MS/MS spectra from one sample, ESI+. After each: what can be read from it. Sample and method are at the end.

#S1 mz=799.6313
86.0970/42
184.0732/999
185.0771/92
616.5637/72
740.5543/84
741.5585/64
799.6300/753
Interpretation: Tentative composition C45H88N2O7P+. Eluted at 8.7 min.
Peak formulas, by exact mass: m/z 86.0970 C5H12N+ | m/z 184.0732 C5H15NO4P+ | m/z 740.5543 C42H79NO7P+ (loss of C3H9N) | m/z 799.6300 C45H88N2O7P+ (precursor)

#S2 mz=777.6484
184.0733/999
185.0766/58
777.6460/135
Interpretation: Probably PC O-35:1, C43H86NO7P, as [M+NH4]+. Eluted at 9.1 min.
Peak formulas, by exact mass: m/z 184.0733 C5H15NO4P+ | m/z 777.6460 C43H90N2O7P+ (precursor)

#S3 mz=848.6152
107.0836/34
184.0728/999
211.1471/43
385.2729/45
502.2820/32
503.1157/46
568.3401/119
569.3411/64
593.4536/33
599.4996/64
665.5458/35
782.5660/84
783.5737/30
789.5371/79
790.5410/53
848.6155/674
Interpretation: C49H87NO8P+; most likely C49H86NO8P as [M+H]+. No structure assigned. Likely class: Glycerophospholipids. Eluted at 9.7 min.
Peak formulas, by exact mass: m/z 184.0728 C5H15NO4P+ | m/z 211.1471 C16H19+ | m/z 568.3401 C30H51NO7P+ | m/z 599.4996 C39H67O4+ | m/z 782.5660 C44H81NO8P+ (loss of C5H6) | m/z 790.5410 C45H77NO8P+ (loss of C4H10) | m/z 848.6155 C49H87NO8P+ (precursor)

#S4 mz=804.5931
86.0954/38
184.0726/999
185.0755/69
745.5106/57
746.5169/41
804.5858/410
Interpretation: Tentative composition C45H84NNaO7P+. Eluted at 9.8 min.
Peak formulas, by exact mass: m/z 745.5106 C42H75NaO7P+ (loss of C3H9N) | m/z 804.5858 C45H84NNaO7P+ (precursor)

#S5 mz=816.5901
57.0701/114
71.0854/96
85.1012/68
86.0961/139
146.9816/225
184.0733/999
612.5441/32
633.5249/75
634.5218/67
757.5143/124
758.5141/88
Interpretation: Mass differences fit C3H9N to 757.5143. Low-mass fragments fit 86.0961 C5H12N+, 85.1012 C6H13+, 71.0854 C5H11+, 57.0701 C4H9+. No confident formula. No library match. Eluted at 9.8 min.

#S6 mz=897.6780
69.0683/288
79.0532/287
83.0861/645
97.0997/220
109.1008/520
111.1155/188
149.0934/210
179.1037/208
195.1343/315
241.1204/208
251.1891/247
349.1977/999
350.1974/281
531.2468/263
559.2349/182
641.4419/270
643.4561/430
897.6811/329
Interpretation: Low-mass fragments fit 109.1008 C8H13+, 83.0861 C6H11+. No confident formula. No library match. Eluted at 10.7 min.

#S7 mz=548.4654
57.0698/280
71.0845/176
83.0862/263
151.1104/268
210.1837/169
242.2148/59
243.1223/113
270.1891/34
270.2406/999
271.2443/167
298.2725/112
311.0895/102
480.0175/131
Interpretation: Tentative composition C32H63NNaO4+. This ion alone may not settle the call. Eluted at 11.0 min.

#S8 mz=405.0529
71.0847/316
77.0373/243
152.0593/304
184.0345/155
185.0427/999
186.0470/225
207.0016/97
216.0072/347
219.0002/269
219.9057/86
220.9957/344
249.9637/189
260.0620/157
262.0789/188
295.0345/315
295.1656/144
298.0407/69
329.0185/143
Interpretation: C24H18ClS2+; most likely C24H18ClS2 as [M]+. No structure assigned. A better scan would help confirm this. Eluted at 11.0 min.
Peak formulas, by exact mass: m/z 184.0345 C12H8S+• | m/z 185.0427 C12H9S+ | m/z 216.0072 C12H8S2+• | m/z 295.0345 C18H12ClS+ | m/z 329.0185 C21H10ClS+ (loss of C3H8S)

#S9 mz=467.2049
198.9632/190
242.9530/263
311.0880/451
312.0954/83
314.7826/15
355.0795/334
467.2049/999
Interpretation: Tentative composition C25H32NaO7+. A better scan would help confirm this. Eluted at 11.1 min.
Peak formulas, by exact mass: m/z 311.0880 C16H16NaO5+ | m/z 312.0954 C16H17NaO5+• | m/z 355.0795 C17H16NaO7+ | m/z 467.2049 C25H32NaO7+ (precursor)

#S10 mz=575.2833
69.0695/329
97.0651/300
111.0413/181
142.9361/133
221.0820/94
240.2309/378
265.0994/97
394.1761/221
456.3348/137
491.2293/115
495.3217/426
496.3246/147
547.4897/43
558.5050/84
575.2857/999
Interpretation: Low-mass fragments fit 97.0651 C6H9O+, 69.0695 C5H9+. No confident formula. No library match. Eluted at 11.3 min.

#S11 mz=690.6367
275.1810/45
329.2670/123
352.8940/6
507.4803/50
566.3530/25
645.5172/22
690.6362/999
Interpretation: Tentative composition C42H85NNaO4+. This ion alone may not settle the call. Eluted at 11.4 min.

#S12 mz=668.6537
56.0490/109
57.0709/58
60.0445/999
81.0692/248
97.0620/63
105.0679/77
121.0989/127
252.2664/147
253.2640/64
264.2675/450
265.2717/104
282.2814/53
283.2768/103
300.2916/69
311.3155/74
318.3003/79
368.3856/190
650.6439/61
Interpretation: A weak lead: Cer 42:0;O3, C42H85NO4, [M+H]+. A better scan would help confirm this. Eluted at 11.6 min.
Peak formulas, by exact mass: m/z 56.0490 C3H6N+ | m/z 60.0445 C2H6NO+ | m/z 81.0692 C6H9+ | m/z 264.2675 C18H34N+ | m/z 318.3003 C18H40NO3+ | m/z 650.6439 C42H84NO3+ (loss of H2O)

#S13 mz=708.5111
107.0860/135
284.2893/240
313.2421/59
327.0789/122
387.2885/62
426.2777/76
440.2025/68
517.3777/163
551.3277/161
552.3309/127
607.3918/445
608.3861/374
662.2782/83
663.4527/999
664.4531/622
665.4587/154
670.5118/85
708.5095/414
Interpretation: Mass differences fit C2H7N to 663.4527. Low-mass fragments fit 107.0860 C8H11+. No confident formula. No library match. Eluted at 12.0 min.

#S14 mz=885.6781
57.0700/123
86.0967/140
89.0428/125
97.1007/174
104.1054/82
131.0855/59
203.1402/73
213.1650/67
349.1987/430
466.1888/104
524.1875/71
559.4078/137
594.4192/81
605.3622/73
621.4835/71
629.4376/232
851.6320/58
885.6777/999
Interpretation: Low-mass fragments fit 131.0855 C10H11+, 97.1007 C7H13+, 86.0967 C5H12N+, 57.0700 C4H9+. No confident formula. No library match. Eluted at 12.2 min.

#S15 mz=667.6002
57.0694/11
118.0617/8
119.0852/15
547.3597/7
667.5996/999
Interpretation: C43H80NaO3+; most likely C43H80O3 as [M+Na]+. No structure assigned. This ion alone may not settle the call. Eluted at 13.5 min.
Peak formulas, by exact mass: m/z 57.0694 C4H9+ | m/z 119.0852 C9H11+ | m/z 667.5996 C43H80NaO3+ (precursor)

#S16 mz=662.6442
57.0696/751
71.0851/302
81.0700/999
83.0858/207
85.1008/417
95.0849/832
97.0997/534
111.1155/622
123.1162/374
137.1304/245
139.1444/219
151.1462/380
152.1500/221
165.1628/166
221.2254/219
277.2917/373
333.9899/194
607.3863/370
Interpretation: C43H84NO3+; most likely C43H80O3 as [M+NH4]+. No structure assigned. A better scan would help confirm this. Eluted at 13.5 min.
Peak formulas, by exact mass: m/z 57.0696 C4H9+ | m/z 71.0851 C5H11+ | m/z 81.0700 C6H9+ | m/z 83.0858 C6H11+ | m/z 85.1008 C6H13+ | m/z 95.0849 C7H11+ | m/z 123.1162 C9H15+ | m/z 165.1628 C12H21+ | m/z 221.2254 C16H29+

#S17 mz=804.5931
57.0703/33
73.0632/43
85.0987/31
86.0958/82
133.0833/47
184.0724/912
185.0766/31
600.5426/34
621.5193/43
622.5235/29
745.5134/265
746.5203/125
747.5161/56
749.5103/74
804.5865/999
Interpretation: Tentative composition C45H84NNaO7P+. Eluted at 14.2 min.
Peak formulas, by exact mass: m/z 86.0958 C5H12N+ | m/z 745.5134 C42H75NaO7P+ (loss of C3H9N) | m/z 746.5203 C42H76NaO7P+• | m/z 804.5865 C45H84NNaO7P+ (precursor)

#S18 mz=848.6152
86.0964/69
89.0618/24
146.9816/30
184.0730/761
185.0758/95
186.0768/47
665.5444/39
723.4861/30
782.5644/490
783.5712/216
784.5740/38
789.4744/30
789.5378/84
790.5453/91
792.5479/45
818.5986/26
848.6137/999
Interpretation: Tentative composition C49H87NO8P+. Eluted at 14.2 min.
Peak formulas, by exact mass: m/z 86.0964 C5H12N+ | m/z 184.0730 C5H15NO4P+ | m/z 783.5712 C48H80O6P+ (loss of CH7NO2) | m/z 848.6137 C49H87NO8P+ (precursor)

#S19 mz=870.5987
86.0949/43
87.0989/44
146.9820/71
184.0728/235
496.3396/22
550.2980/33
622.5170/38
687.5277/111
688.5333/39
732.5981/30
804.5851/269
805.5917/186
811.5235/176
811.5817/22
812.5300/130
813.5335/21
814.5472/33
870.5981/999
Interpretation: C49H86NNaO8P+; most likely C49H86NO8P as [M+Na]+. No structure assigned. Likely class: Glycerophospholipids. Eluted at 14.3 min.
Peak formulas, by exact mass: m/z 146.9820 C2H5NaO4P+ | m/z 811.5235 C46H77NaO8P+ (loss of C3H9N) | m/z 812.5300 C46H78NaO8P+• | m/z 870.5981 C49H86NNaO8P+ (precursor)

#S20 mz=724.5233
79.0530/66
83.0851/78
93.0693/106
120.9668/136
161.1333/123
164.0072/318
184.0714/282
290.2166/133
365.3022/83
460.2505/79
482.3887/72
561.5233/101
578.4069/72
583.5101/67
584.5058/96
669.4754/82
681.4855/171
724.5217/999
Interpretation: Tentative composition C39H76NNaO7P+. Eluted at 14.3 min.
Peak formulas, by exact mass: m/z 83.0851 C6H11+ | m/z 93.0693 C7H9+ | m/z 161.1333 C12H17+ | m/z 365.3022 C21H42NaO3+ | m/z 681.4855 C37H71NaO7P+ (loss of C2H5N) | m/z 724.5217 C39H76NNaO7P+ (precursor)

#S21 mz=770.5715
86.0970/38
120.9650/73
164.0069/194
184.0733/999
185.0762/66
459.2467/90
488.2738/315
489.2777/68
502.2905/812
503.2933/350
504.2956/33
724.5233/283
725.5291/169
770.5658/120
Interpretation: Tentative composition C43H81NO8P+. A better scan would help confirm this. Eluted at 14.4 min.
Peak formulas, by exact mass: m/z 184.0733 C5H15NO4P+ | m/z 502.2905 C25H45NO7P+ | m/z 724.5233 C41H75NO7P+ (loss of C2H6O) | m/z 770.5658 C43H81NO8P+ (precursor)

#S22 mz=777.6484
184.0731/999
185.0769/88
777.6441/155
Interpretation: Probably PC O-35:1, C43H86NO7P, as [M+NH4]+. Eluted at 14.5 min.
Peak formulas, by exact mass: m/z 184.0731 C5H15NO4P+ | m/z 777.6441 C43H90N2O7P+ (precursor)

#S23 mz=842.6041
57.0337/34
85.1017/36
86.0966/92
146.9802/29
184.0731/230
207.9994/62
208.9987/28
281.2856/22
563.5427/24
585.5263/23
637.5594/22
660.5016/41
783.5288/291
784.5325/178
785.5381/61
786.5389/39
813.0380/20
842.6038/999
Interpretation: C48H86NNaO7P+; most likely C48H86NO7P as [M+Na]+. No structure assigned. Likely class: Glycerophospholipids. Eluted at 14.6 min.
Peak formulas, by exact mass: m/z 57.0337 C3H5O+ | m/z 85.1017 C6H13+ | m/z 86.0966 C5H12N+ | m/z 208.9987 C9H6O4P+ | m/z 585.5263 C39H69O3+ | m/z 783.5288 C45H77NaO7P+ (loss of C3H9N) | m/z 842.6038 C48H86NNaO7P+ (precursor)

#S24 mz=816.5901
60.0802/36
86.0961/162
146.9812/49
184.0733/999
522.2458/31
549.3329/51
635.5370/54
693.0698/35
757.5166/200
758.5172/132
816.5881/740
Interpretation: Tentative composition C46H84NNaO7P+. Likely class: Glycerophospholipids. Eluted at 14.7 min.
Peak formulas, by exact mass: m/z 86.0961 C5H12N+ | m/z 146.9812 C2H5NaO4P+ | m/z 757.5166 C43H75NaO7P+ (loss of C3H9N) | m/z 816.5881 C46H84NNaO7P+ (precursor)

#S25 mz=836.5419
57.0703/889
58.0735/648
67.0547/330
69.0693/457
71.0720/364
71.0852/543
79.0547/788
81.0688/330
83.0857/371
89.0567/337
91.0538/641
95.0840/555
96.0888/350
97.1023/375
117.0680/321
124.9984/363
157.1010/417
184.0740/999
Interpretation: Tentative composition C46H79NO10P+. Eluted at 15.0 min.
Peak formulas, by exact mass: m/z 57.0703 C4H9+ | m/z 67.0547 C5H7+ | m/z 69.0693 C5H9+ | m/z 71.0852 C5H11+ | m/z 79.0547 C6H7+ | m/z 81.0688 C6H9+ | m/z 83.0857 C6H11+ | m/z 91.0538 C7H7+ | m/z 157.1010 C12H13+ | m/z 184.0740 C5H15NO4P+

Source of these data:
Sample origin: Tunicata
MS platform: 6545 Q-TOF LC/MS
Preparation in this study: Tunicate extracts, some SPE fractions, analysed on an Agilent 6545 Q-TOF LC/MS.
Method: Agilent 6545 Q-TOF LC/MS
Material: tunicate
Project: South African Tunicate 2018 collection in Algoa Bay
